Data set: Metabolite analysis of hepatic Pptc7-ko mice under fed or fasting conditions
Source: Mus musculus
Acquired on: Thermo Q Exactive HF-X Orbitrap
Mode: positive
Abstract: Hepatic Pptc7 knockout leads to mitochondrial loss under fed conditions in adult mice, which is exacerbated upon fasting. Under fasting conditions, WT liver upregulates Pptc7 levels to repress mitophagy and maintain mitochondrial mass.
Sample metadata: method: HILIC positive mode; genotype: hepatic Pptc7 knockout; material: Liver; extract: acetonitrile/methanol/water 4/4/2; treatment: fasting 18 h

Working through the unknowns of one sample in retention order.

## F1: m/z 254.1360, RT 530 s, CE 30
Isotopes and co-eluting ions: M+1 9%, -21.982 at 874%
strong (>30%): 195.063 [C8H12NaO4+ loss of C3H9N]
medium (5-30%): 107.011 [C4H4NaO2+ loss of C7H17NO2]
weak (<5%): 236.089 254.138 [C11H21NNaO4+ precursor]
Likely formula C11H21NO4 ([M+Na]+, ion C11H21NNaO4+). (p = 0.78)

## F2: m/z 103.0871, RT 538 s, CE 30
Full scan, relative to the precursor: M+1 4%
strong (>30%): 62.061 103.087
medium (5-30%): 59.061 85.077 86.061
Mass differences fit NH3 to 86.061, H2O to 85.077. Low-mass fragments fit 86.061 C4H8NO+, 85.077 C4H9N2+. Formula: undetermined. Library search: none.

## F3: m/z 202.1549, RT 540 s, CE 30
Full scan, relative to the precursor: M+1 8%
strong (>30%): 144.102 [C7H14NO2+ loss of C2H6N2]
Ion formula C9H20N3O2+; adduct and structure open. A better scan would help confirm this. (p = 0.93)

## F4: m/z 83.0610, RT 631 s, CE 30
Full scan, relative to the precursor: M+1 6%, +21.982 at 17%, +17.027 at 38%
strong (>30%): 83.061 [C4H7N2+ precursor]
weak (<5%): 55.030 [C2H3N2+ loss of C2H4] 56.050 [C3H6N+ loss of HCN]
Tentative composition C4H7N2+. (p = 0.83).
Possible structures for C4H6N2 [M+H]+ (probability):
- Fomepizole, Cc1cn[nH]c1: 32%
- 4-methylimidazole, Cc1cnc[nH]1: 12%
- 1-Methylimidazole, Cn1ccnc1: 4%
- 2-Methylimidazole, Cc1ncc[nH]1: 4%
- not listed: 48%

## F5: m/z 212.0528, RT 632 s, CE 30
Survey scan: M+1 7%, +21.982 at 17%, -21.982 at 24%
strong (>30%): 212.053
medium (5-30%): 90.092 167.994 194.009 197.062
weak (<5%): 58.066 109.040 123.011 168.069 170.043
Ion formula C7H11NNaO5+; adduct and structure open.

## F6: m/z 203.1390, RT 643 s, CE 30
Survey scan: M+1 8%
strong (>30%): 100.076 [C5H10NO+ loss of C4H9NO2] 203.139 [C9H19N2O3+ precursor]
medium (5-30%): 126.092 [C7H12NO+ loss of C2H7NO2]
weak (<5%): 125.107 [C7H13N2+ loss of C2H6O3] 185.128 186.112 [C9H16NO3+ loss of NH3]
[M+H]+ of C9H18N2O3; best candidate, uncertain: N-Acetylisoputreanine, CC(=O)NCCCNCCCC(=O)O. (p = 0.68).
Possible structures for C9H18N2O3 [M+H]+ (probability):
- N-Acetylisoputreanine, CC(=O)NCCCNCCCC(=O)O: 68%
- not listed: 32%

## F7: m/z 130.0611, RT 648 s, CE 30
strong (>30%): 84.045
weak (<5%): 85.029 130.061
Ion formula C4H8N3O2+; adduct and structure open. The spectrum may be mixed.

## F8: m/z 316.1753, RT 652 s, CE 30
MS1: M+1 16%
strong (>30%): 85.029 [C4H5O2+] 137.060 [C8H9O2+ loss of C7H17NO4] 316.176 [C15H26NO6+ precursor]
medium (5-30%): 60.082 [C3H10N+] 109.065 [C7H9O+] 144.102 [C7H14NO2+ loss of C8H12O4] 155.070 [C8H11O3+ loss of C7H15NO3] 239.091 [C12H15O5+ loss of C3H11NO]
weak (<5%): 211.096 [C11H15O4+ loss of C4H11NO2] 257.102 [C12H17O6+ loss of C3H9N]
Tentatively the lipid CAR 8:2;O2 (C15H25NO6, [M+H]+). (p = 0.85)

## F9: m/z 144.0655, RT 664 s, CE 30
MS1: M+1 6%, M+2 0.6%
strong (>30%): 98.061 [C5H8NO+ loss of CH2O2]
medium (5-30%): 55.019 [C3H3O+ loss of C3H7NO2] 70.066 [C4H8N+ loss of C2H2O3] 144.066 [C6H10NO3+ precursor]
Ion formula C6H10NO3+; adduct and structure open. (p = 1.00).
Possible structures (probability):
- Aminoadipate, NC(CCCC(=O)O)C(=O)O as [M+H-H2O]+: 30%
- O=C1CCCC(C(=O)O)N1 as [M+H]+: 4%
- not listed: 66%

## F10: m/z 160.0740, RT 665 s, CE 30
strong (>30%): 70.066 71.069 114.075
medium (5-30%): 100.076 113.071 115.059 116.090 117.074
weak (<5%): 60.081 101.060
Low-mass fragments fit 113.071 C5H9N2O+, 70.066 C4H8N+. Formula: undetermined. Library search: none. The spectrum may be mixed.

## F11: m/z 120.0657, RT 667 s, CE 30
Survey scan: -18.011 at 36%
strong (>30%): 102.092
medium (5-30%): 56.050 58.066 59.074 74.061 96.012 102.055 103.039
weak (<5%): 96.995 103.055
Tentative composition C4H10NO3+. Another ion of the same compound would help confirm this.

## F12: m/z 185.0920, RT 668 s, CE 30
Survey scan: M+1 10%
strong (>30%): 144.066 [C6H10NO3+ loss of C2H3N]
medium (5-30%): 98.061 [C5H8NO+ loss of C3H5NO2]
Ion formula C8H13N2O3+; adduct and structure open. (p = 0.93)

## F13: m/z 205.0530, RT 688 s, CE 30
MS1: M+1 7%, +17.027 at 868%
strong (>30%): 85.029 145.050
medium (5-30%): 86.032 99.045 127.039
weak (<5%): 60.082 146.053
Tentative formulas, best first: C8H13O4S+ 0.88. Under C8H13O4S+: main product ions: 145.050 C6H9O4+, 127.039 C6H7O3+, 99.045 C5H7O2+, 85.029 C4H5O2+. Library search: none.

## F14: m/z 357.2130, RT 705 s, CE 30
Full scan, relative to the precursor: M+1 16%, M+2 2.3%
strong (>30%): 357.213 [C16H29N4O5+ precursor]
medium (5-30%): 142.086 [C7H12NO2+] 152.071 [C8H10NO2+] 170.081 [C8H12NO3+ loss of C8H17N3O2] 229.155 [C11H21N2O3+ loss of C5H8N2O2] 298.140 340.187
weak (<5%): 70.066 [C4H8N+] 124.076 [C7H10NO+] 187.108 [C8H15N2O3+ loss of C8H14N2O2]
Tentative composition C16H29N4O5+. (p = 0.87)

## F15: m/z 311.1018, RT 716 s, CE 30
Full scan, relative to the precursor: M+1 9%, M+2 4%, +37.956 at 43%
strong (>30%): 116.071 [C5H10NO2+ loss of C4H9N3O4S] 133.097 [C5H13N2O2+ loss of C4H6N2O4S] 212.852 228.098 [C9H14N3O4+ loss of H5NO2S] 245.125 [C9H17N4O4+ loss of H2O2S]
medium (5-30%): 70.066 [C4H8N+] 115.087 [C5H11N2O+ loss of C4H8N2O5S] 158.092 [C6H12N3O2+ loss of C3H7NO4S] 159.076 [C6H11N2O3+ loss of C3H8N2O3S] 227.114 [C9H15N4O3+ loss of H4O3S]
Likely formula C9H18N4O6S ([M+H]+, ion C9H19N4O6S+). Likely class: Carboxylic acids and derivatives. (p = 0.88).
Possible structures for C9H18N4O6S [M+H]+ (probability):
- N=C(NCCCC(N)C(=O)O)NC(CS(=O)O)C(=O)O (in silico): 12%
- not listed: 88%
